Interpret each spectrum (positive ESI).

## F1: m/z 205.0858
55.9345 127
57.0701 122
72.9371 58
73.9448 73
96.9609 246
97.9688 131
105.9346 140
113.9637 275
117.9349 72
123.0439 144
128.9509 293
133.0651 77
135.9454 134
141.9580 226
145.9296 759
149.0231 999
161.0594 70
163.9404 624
Ion formula probably C12H13O3+. Some main peaks are unassigned, so the spectrum may be mixed. Observed at 6.4 min.

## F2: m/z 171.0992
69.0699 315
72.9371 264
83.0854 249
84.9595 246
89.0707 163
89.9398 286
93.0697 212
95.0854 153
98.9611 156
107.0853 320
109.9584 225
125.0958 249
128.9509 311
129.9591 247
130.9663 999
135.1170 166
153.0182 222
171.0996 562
Formula: undetermined. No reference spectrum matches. Observed at 6.4 min.

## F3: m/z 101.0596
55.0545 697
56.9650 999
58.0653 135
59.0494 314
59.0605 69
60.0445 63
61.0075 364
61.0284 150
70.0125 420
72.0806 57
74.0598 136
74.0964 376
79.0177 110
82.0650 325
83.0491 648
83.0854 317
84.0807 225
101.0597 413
Neutral losses: H2O to 83.0491, C2H2O to 59.0494, CH2O2 to 55.0545. By mass alone: 83.0491 C5H7O+, 61.0284 C2H5O2+, 60.0445 C2H6NO+, 59.0605 C2H7N2+, 59.0494 C3H7O+, 55.0545 C4H7+. Formula: undetermined. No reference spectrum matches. Observed at 6.4 min.

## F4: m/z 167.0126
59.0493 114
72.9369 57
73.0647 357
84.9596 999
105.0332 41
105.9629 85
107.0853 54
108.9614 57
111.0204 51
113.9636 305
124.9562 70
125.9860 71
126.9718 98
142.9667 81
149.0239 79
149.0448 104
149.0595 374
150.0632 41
By mass alone: 59.0493 C3H7O+. Formula: undetermined. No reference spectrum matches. Observed at 6.4 min.

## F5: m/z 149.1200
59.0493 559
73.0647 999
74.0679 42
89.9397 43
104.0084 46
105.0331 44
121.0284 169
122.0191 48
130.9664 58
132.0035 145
Formula: undetermined. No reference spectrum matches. Observed at 6.4 min.

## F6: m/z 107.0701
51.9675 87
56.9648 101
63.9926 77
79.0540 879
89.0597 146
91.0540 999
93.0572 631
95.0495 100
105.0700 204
The ion is C4H11O3+. Some main peaks are unassigned, so the spectrum may be mixed. Observed at 6.4 min.

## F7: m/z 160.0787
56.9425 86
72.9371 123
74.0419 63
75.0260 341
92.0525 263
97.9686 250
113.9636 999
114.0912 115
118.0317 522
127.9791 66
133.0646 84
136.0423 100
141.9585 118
Neutral losses: C3H6 to 118.0317. By mass alone: 114.0912 C6H12NO+. Formula: undetermined. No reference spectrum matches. Observed at 6.4 min.

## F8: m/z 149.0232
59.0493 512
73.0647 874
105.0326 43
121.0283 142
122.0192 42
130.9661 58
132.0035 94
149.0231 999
Ion formula probably C8H5O3+. This scan alone may not settle the call. Some main peaks are unassigned, so the spectrum may be mixed. Observed at 6.5 min.

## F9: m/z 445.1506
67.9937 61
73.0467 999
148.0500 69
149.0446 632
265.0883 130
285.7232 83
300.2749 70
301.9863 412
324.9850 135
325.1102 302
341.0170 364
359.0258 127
Likely siloxane background ion. Observed at 6.5 min.

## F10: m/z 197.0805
73.0283 139 C3H5O2+ (loss of C7H8O2)
125.0595 336 C7H9O2+ (loss of C3H4O2)
151.0388 999 C8H7O3+ (loss of C2H6O)
152.0420 67
179.0699 437 C10H11O3+ (loss of H2O)
197.0806 106 C10H13O4+ precursor
[M+H]+ of C10H12O4; best candidate, uncertain: beta-Hydroxypropiovanillone, COc1cc(C(=O)CCO)ccc1O. Class: Organooxygen compounds. Observed at 6.5 min.
Ranked candidates for C10H12O4 [M+H]+: beta-Hydroxypropiovanillone, COc1cc(C(=O)CCO)ccc1O (57%) | 3-hydroxy-1-(3-hydroxy-4-methoxyphenyl)propan-1-one, COc1ccc(C(=O)CCO)cc1O (3%) | other (40%)

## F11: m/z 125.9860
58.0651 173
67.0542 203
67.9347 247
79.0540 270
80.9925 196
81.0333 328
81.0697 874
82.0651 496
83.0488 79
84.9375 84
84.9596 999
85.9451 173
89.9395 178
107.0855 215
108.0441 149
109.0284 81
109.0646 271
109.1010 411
Formula: undetermined. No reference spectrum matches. Observed at 6.5 min.

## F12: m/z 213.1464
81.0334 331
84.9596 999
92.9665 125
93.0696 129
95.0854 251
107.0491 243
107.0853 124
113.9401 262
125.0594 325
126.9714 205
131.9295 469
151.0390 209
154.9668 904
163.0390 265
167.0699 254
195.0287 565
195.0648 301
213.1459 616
Ion formula probably C10H22NaO3+. This ion alone may not settle the call. Some main peaks are unassigned, so the spectrum may be mixed. Observed at 6.5 min.

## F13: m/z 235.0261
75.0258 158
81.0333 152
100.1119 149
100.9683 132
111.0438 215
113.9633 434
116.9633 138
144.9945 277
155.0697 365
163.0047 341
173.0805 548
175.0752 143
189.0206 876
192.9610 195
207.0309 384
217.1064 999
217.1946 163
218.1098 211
Neutral losses: CO to 207.0309, CH2O2 to 189.0206, SO3 to 155.0697. By mass alone: 111.0438 C6H7O2+, 81.0333 C5H5O+. Formula: undetermined. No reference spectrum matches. Observed at 6.5 min.

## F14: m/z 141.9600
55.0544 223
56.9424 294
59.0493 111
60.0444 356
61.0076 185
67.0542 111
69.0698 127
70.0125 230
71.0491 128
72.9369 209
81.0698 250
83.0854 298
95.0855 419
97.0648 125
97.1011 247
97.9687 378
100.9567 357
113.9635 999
Formula: undetermined. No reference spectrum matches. Observed at 6.5 min.

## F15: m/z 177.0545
75.0260 181
92.0525 40
96.9608 142
113.9637 136
114.9716 50
117.9348 64
118.0317 244
120.0806 62
128.9507 154
135.9453 62
136.0423 47
141.9585 82
149.0232 999 C8H5O3+ (loss of C2H4)
150.0264 63
Likely Monoethyl phthalate, CCOC(=O)c1ccccc1C(=O)O or a close isomer (C10H10O4, [M+H-H2O]+). Observed at 6.5 min.
Ranked candidates for C10H10O4 [M+H-H2O]+: Monoethyl phthalate, CCOC(=O)c1ccccc1C(=O)O (26%) | other (74%)

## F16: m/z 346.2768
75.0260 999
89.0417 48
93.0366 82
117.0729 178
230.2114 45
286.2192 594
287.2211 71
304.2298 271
Neutral losses: C3H6 to 304.2298. Tentative formulas, best first: C19H40NO2S+ (83% of fragment height). If right, neutral C19H39NO2S, [M+H]+. If C19H40NO2S+: assigned ions: 304.2298 C16H34NO2S+, 286.2192 C16H32NOS+, 230.2114 C13H28NO2+, 117.0729 C6H13S+, 93.0366 C3H9OS+, 89.0417 C4H9S+, 75.0260 C3H7S+. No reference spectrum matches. Observed at 6.5 min.

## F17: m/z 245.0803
51.9429 44
55.0542 48 C4H7+ (loss of C10H6O4)
95.0849 80
107.0489 327 C7H7O+ (loss of C7H6O3)
109.0641 57 C7H9O+ (loss of C7H4O3)
135.0438 999 C8H7O2+ (loss of C6H6O2)
136.0515 82
149.0595 89 C9H9O2+ (loss of C5H4O2)
199.0749 80 C13H11O2+ (loss of CH2O2)
245.0809 112 C14H13O4+ precursor
[M+H]+ of C14H12O4; a weak lead is piceatannol, Oc1cc(O)cc(C=Cc2ccc(O)c(O)c2)c1 or something close to it. Observed at 6.5 min.
Ranked candidates for C14H12O4 [M+H]+: piceatannol, Oc1cc(O)cc(C=Cc2ccc(O)c(O)c2)c1 (39%) | Oxyresveratrol, Oc1cc(O)cc(C=Cc2ccc(O)cc2O)c1 (7%) | Gnetol, Oc1cc(O)cc(C=Cc2c(O)cccc2O)c1 (4%) | other (50%)

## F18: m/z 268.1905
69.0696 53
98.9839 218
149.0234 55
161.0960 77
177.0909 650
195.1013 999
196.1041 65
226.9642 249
The ion is C15H26NO3+. Some main peaks are unassigned, so the spectrum may be mixed. Observed at 6.5 min.

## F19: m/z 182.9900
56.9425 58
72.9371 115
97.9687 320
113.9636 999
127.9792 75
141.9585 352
Likely inorganic or metal-containing ion. Observed at 6.5 min.

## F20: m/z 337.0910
137.0232 59 C7H5O3+
213.0541 303 C13H9O3+ (loss of C3H8O5)
223.0048 57
223.0390 180
241.0492 999 C14H9O4+ (loss of C2H8O4)
255.0631 46
258.0507 70
265.9871 277
269.0102 152
273.0482 52
273.0756 475 C15H13O5+ (loss of CH2O2 + H2O)
Likely formula C16H16O8 ([M+H]+, ion C16H17O8+). Observed at 6.5 min.
Ranked candidates for C16H16O8 [M+H]+: Bostrycin, COC1=CC(=O)c2c(O)c3c(c(O)c2C1=O)CC(C)(O)C(O)C3O (52%) | Engyodontiumone G, COC(=O)C1c2c(oc3cc(CO)cc(O)c3c2=O)CC(O)C1O (13%) | other (35%)

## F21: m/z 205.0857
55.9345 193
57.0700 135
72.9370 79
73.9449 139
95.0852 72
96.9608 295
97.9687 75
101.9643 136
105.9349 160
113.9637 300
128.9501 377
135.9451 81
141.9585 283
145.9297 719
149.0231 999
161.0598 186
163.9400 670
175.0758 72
Ion formula probably C12H13O3+. Some main peaks are unassigned, so the spectrum may be mixed. Observed at 6.6 min.

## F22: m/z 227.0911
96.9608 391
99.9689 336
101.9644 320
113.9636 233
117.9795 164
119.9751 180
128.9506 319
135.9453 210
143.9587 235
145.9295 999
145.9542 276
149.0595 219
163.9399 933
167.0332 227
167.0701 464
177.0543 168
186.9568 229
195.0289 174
Likely formula C11H14O5 ([M+H]+, ion C11H15O5+). Some main peaks are unassigned, so the spectrum may be mixed. Observed at 6.6 min.

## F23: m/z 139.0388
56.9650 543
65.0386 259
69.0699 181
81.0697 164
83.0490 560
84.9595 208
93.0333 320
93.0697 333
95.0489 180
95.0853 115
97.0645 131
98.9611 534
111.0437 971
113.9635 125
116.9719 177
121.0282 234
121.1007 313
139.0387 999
The ion is C7H7O3+. Observed at 6.6 min.

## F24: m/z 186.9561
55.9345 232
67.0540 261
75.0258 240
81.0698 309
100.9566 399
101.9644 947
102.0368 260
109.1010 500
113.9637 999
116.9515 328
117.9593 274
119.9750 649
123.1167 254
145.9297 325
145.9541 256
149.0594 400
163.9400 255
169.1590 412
Likely inorganic or metal-containing ion. Observed at 6.6 min.

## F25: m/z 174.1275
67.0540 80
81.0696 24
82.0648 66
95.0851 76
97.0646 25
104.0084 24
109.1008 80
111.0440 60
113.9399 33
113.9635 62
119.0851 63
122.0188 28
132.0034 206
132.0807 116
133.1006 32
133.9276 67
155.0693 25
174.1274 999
Ion formula probably C12H16N+. Observed at 6.6 min.

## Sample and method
Listed for the study as a whole: Bacteria, Fungi
Mass spectrometer: Q Exactive Plus
Preparation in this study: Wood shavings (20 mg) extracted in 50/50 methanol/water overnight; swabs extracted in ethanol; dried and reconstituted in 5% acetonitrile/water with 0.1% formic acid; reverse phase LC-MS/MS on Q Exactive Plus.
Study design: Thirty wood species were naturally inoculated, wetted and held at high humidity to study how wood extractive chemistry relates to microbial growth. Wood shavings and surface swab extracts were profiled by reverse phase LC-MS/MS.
Material: wood shavings extract
Extract: 50% methanol soak
Method: reverse phase LC-MS/MS, Q Exactive Plus
Data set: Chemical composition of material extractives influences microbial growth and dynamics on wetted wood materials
